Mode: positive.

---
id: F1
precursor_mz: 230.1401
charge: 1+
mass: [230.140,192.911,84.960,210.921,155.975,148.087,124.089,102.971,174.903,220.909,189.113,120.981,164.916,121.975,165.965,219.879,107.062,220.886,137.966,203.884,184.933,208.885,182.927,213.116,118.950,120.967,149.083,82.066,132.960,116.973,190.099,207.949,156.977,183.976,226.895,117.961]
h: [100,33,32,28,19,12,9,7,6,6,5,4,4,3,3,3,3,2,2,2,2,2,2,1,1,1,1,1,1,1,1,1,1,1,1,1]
Best ion formula, uncertain: C12H16N5+. Some main peaks are unassigned, so the spectrum may be mixed. Eluted at 11.0 min.

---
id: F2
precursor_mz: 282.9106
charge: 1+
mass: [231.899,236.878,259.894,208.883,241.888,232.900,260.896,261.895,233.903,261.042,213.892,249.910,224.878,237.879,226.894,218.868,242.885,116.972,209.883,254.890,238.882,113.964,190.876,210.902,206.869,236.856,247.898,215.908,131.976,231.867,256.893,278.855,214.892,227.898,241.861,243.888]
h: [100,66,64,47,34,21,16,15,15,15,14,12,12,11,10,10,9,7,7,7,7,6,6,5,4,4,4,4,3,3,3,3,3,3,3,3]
Reads as inorganic or metal-containing ion. (p = 0.80). Eluted at 11.0 min.

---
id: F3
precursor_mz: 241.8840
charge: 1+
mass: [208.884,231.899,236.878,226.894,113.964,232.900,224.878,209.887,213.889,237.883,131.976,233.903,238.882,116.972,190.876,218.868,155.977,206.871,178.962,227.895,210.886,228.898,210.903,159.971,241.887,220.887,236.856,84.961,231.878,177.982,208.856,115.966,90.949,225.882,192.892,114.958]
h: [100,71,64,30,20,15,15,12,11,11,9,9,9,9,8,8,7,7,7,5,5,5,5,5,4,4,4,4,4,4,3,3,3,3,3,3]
Reads as inorganic or metal-containing ion. (p = 0.80). Eluted at 11.0 min.

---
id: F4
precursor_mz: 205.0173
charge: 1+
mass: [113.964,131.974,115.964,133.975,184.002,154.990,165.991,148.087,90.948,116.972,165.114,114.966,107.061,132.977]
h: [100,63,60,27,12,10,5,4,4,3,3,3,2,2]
Reads as inorganic or metal-containing ion. (p = 0.80). Eluted at 11.0 min.

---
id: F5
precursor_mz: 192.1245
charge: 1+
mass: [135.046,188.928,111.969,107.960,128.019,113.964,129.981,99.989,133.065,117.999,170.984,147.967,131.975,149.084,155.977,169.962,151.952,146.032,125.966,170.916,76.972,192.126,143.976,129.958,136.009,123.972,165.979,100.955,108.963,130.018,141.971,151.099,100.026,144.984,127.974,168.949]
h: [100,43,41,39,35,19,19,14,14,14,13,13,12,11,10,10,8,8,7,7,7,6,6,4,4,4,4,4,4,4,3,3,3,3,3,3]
Composition C9H14N5+; not identified further. A better scan would help confirm this. Some main peaks are unassigned, so the spectrum may be mixed. Eluted at 11.0 min.

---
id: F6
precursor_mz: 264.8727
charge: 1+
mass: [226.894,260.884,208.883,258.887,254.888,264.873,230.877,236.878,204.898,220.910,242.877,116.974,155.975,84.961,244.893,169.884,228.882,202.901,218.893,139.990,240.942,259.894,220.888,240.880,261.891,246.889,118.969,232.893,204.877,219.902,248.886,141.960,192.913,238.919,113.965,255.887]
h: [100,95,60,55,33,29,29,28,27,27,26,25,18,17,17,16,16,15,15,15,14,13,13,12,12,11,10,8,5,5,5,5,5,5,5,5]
Reads as inorganic or metal-containing ion. (p = 0.80). Eluted at 11.0 min.

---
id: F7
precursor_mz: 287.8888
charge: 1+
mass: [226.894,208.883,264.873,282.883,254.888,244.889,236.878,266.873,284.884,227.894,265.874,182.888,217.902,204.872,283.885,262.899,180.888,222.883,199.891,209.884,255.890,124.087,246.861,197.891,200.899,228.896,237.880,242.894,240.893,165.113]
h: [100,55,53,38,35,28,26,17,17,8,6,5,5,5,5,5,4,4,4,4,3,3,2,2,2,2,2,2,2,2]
Reads as inorganic or metal-containing ion. (p = 0.80). Eluted at 11.0 min.

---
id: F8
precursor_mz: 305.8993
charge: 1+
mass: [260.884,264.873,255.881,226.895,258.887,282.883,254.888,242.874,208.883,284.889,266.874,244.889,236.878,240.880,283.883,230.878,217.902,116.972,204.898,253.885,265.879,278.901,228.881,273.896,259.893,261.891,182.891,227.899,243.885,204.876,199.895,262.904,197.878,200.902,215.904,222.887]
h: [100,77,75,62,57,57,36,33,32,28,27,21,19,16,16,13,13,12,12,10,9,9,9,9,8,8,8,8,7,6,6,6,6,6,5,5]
Reads as inorganic or metal-containing ion. (p = 0.80). Eluted at 11.0 min.

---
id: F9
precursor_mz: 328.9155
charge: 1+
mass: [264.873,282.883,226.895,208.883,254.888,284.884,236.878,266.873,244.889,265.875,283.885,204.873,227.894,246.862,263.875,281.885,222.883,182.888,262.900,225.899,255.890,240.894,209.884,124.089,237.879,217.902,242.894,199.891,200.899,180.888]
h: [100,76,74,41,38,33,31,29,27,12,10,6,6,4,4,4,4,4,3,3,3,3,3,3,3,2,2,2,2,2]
Reads as inorganic or metal-containing ion. (p = 0.80). Eluted at 11.1 min.

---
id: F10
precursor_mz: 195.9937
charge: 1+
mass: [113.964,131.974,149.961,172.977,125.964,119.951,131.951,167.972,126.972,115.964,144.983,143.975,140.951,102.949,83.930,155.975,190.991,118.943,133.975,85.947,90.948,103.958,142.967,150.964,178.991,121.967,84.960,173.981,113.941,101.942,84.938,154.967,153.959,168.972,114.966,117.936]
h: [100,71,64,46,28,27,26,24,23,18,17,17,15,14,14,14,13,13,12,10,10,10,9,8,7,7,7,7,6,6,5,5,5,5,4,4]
Reads as inorganic or metal-containing ion. (p = 0.80). Eluted at 11.1 min.

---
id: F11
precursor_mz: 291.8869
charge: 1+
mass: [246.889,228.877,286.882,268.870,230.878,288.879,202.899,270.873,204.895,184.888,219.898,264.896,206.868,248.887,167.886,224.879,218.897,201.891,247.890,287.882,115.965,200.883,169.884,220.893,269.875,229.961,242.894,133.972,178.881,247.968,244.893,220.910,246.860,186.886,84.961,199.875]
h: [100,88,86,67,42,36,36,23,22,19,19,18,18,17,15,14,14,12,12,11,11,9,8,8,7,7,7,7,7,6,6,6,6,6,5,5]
Reads as inorganic or metal-containing ion. (p = 0.80). Eluted at 11.1 min.

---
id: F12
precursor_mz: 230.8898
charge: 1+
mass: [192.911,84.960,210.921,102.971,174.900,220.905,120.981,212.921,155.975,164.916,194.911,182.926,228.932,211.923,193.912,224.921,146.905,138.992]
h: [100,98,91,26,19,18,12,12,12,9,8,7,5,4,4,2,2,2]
Reads as inorganic or metal-containing ion. (p = 0.80). Eluted at 11.1 min.

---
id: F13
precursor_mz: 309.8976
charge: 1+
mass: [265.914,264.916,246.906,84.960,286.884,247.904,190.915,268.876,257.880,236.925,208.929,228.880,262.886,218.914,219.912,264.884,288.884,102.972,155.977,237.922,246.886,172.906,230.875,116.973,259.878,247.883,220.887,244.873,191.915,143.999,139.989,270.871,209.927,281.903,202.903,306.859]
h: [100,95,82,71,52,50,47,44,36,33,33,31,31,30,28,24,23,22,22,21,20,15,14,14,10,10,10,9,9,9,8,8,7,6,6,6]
Reads as inorganic or metal-containing ion. (p = 0.80). Eluted at 11.1 min.

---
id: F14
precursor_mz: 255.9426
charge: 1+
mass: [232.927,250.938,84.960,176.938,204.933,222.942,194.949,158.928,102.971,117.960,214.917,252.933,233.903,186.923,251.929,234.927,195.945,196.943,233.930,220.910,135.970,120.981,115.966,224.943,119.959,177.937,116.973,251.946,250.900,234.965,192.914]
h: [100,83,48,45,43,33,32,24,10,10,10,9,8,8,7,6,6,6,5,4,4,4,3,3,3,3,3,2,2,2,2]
Reads as inorganic or metal-containing ion. (p = 0.80). Eluted at 11.1 min.

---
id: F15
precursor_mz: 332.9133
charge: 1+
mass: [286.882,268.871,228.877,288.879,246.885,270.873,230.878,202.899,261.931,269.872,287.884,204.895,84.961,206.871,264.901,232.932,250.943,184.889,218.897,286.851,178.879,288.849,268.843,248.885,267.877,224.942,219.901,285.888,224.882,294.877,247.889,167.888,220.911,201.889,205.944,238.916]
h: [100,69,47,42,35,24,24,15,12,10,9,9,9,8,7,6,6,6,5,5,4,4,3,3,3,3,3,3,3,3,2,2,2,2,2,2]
Reads as inorganic or metal-containing ion. (p = 0.80). Eluted at 11.1 min.

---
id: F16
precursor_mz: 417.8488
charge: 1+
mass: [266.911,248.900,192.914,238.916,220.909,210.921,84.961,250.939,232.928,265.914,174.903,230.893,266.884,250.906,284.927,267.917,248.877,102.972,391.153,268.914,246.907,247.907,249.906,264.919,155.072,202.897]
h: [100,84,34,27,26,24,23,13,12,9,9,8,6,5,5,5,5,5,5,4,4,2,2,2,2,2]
Reads as inorganic or metal-containing ion. (p = 0.80). Eluted at 11.1 min.

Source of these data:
Source: Homo sapiens
MS platform: Q Exactive
Study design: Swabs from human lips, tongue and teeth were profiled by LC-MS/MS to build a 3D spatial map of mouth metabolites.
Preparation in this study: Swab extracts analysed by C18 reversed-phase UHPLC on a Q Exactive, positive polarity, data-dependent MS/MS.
Material: mouth swab
Method: C18 RP-UHPLC, Q Exactive, positive mode
Dataset: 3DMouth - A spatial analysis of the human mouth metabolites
Tags: Human, Swab, Mouth, Teeth
